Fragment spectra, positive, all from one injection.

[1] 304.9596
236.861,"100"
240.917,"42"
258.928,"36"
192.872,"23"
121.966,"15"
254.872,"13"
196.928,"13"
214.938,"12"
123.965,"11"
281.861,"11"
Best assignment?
Reads as inorganic or metal-containing ion. Confidence 0.80.

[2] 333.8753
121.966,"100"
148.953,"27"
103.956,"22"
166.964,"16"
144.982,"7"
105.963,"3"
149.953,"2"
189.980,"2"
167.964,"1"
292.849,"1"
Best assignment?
Reads as inorganic or metal-containing ion. Confidence 0.80.

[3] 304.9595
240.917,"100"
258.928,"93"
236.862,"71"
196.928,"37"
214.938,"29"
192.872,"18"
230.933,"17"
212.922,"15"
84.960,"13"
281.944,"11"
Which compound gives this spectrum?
Reads as inorganic or metal-containing ion. Confidence 0.80.

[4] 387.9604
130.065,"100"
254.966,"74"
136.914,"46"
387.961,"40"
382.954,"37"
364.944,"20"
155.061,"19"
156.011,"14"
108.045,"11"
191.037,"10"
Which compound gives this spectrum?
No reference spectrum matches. Formula: undetermined.

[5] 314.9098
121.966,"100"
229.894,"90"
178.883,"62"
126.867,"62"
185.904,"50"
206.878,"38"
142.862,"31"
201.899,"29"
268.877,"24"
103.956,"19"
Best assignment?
Reads as inorganic or metal-containing ion. Confidence 0.80.

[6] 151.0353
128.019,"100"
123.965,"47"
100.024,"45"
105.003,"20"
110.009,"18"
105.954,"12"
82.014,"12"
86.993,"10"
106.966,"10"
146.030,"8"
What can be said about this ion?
Reads as magnesium adduct ion (MgC5H7N2O2+). Confidence 0.79.

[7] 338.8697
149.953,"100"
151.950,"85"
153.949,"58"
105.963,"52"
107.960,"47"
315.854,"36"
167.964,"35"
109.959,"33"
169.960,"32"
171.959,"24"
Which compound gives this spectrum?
Reads as inorganic or metal-containing ion. Confidence 0.80.

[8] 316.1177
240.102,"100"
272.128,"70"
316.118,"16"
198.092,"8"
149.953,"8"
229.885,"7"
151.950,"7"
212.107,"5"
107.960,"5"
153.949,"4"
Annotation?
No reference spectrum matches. Candidate ion formulas, none certain: C17H18NO5+ (score 0.91, explains 49%). The first would be C17H17NO5 as [M+H]+. Under C17H18NO5+: assigned ions: 272.128 C16H18NO3+, 240.102 C15H14NO2+, 212.107 C14H14NO+, 198.092 C13H12NO+. Precursor loses CO2 to 272.128.

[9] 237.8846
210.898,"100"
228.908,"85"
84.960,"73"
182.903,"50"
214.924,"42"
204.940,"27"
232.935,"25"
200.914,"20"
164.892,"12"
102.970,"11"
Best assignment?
Reads as inorganic or metal-containing ion. Confidence 0.80.

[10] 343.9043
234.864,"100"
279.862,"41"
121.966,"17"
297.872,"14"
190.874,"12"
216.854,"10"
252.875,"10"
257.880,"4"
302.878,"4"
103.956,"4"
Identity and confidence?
Reads as inorganic or metal-containing ion. Confidence 0.80.

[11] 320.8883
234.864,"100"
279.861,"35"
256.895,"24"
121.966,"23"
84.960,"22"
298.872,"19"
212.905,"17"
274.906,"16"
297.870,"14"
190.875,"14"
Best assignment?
Reads as inorganic or metal-containing ion. Confidence 0.65.

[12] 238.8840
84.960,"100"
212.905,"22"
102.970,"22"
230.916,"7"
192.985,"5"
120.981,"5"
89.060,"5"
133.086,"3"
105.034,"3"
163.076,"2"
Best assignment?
Reads as inorganic or metal-containing ion. Confidence 0.80.

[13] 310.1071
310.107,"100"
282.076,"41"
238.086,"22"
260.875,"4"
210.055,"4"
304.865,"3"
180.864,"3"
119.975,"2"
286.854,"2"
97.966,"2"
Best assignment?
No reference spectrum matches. Candidate ion formulas, none certain: C18H16NO4+ (score 0.75, explains 45%). Under C18H16NO4+: peaks explained: 282.076 C16H12NO4+, 238.086 C15H12NO2+, 210.055 C13H8NO2+. Precursor loses C2H4 to 282.076.

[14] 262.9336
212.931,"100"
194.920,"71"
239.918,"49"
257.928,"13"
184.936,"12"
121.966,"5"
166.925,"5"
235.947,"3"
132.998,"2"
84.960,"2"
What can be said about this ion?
Reads as inorganic or metal-containing ion. Confidence 0.80.

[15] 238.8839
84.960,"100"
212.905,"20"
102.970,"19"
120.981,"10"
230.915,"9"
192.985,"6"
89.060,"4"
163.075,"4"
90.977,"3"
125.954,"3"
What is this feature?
Reads as inorganic or metal-containing ion. Confidence 0.80.

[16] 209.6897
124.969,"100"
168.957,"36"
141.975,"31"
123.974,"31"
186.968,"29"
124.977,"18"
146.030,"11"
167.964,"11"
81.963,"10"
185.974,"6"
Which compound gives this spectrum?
Reads as inorganic or metal-containing ion. Confidence 0.65.

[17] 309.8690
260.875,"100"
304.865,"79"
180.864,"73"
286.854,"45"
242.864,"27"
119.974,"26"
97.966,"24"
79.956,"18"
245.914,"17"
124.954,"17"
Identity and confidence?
Reads as inorganic or metal-containing ion. Confidence 0.80.

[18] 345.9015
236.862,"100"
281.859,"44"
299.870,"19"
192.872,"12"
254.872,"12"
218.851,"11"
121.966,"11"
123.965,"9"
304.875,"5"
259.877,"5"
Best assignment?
Reads as inorganic or metal-containing ion. Confidence 0.80.

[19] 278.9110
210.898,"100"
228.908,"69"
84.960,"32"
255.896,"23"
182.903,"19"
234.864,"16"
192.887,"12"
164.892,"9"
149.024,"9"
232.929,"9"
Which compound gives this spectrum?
Reads as inorganic or metal-containing ion. Confidence 0.80.

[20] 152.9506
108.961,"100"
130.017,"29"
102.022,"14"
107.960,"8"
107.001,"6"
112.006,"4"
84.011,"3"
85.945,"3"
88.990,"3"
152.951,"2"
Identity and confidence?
Reads as iron adduct ion (FeC4H3NO2+). Confidence 0.93.

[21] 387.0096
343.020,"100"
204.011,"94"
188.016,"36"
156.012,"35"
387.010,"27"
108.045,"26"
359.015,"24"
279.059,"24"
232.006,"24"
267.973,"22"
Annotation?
Tentative composition C11H12N6O4PS2+. Confidence 0.76.
Annotated peaks: 108.045 C6H6NO+; 359.015 C10H12N6O3PS2+ (loss of CO); 387.010 C11H12N6O4PS2+ precursor

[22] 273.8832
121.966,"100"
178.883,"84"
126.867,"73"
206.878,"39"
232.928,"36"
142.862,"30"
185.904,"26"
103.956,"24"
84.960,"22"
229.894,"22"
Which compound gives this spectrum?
Reads as inorganic or metal-containing ion. Confidence 0.80.

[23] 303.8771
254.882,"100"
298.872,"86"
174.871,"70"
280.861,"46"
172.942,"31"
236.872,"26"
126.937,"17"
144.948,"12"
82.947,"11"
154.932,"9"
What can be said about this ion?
Reads as inorganic or metal-containing ion. Confidence 0.80.

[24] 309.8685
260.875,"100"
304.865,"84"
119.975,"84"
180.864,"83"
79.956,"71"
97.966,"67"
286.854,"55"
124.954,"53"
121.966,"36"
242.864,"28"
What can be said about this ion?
Reads as inorganic or metal-containing ion. Confidence 0.80.

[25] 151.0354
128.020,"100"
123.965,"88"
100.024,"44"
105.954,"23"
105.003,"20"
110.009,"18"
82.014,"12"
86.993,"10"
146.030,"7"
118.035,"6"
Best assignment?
Reads as magnesium adduct ion (MgC5H7N2O2+). Confidence 0.79.

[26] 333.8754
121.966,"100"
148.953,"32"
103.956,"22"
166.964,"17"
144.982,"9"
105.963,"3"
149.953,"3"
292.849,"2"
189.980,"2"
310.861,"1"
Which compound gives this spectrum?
Reads as inorganic or metal-containing ion. Confidence 0.80.

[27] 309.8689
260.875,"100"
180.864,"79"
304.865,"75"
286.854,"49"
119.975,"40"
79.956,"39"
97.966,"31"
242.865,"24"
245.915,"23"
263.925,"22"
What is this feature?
Reads as inorganic or metal-containing ion. Confidence 0.80.

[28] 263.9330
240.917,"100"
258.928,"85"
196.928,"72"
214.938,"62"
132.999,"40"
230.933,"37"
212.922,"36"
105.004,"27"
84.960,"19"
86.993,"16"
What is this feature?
Reads as inorganic or metal-containing ion. Confidence 0.80.

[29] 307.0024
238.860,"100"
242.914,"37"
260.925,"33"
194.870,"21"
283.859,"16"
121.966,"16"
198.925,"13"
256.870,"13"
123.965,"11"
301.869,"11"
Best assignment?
The ion is C10H9ClN4NaO2S+. This ion alone may not settle the call. Much of the strong signal is not assigned to this ion.

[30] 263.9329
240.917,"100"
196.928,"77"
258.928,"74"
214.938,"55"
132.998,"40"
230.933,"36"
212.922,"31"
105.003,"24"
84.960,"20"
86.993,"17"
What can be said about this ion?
Reads as inorganic or metal-containing ion. Confidence 0.80.

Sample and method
MS platform: Q Exactive
Preparation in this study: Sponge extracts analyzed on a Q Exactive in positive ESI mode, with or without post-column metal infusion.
Method: positive mode, Fe/Cu/Zn infusion
Run type: pooled QC
Data set: 06102022 QE pos-mode
MassIVE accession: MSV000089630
